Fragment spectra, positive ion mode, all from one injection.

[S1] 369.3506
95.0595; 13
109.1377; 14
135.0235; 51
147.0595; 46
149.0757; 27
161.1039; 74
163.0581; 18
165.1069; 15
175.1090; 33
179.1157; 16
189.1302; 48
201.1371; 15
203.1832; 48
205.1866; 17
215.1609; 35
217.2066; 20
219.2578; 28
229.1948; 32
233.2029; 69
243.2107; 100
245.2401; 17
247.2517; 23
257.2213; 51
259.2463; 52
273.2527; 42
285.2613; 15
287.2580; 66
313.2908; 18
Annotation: Ion formula probably C27H45+. Much of the strong signal is not assigned to this ion. Retention time: 27.5 min.

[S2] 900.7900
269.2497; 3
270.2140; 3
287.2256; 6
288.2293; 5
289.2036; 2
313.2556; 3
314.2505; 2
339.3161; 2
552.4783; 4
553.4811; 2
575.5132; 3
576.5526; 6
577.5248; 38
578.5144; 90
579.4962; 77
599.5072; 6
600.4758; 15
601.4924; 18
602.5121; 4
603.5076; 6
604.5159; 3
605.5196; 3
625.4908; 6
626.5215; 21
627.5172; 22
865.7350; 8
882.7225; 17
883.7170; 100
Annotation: Composition C57H104NO6+; not identified further. The selected precursor is its M+2 isotope peak. Retention time: 27.5 min.

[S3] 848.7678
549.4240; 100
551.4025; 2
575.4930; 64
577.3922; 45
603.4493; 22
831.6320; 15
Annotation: Ion formula probably C53H102NO6+. This scan alone may not settle the call. Much of the strong signal is not assigned to this ion. Retention time: 27.5 min.

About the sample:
Organism or sample type: Homo sapiens
Mass spectrometer: LTQ Velos ETD
Clinical group: undiagnosed disease network participant (proband or relative)
Method: LC-MS/MS lipidomics, positive mode
Material: blood plasma
Data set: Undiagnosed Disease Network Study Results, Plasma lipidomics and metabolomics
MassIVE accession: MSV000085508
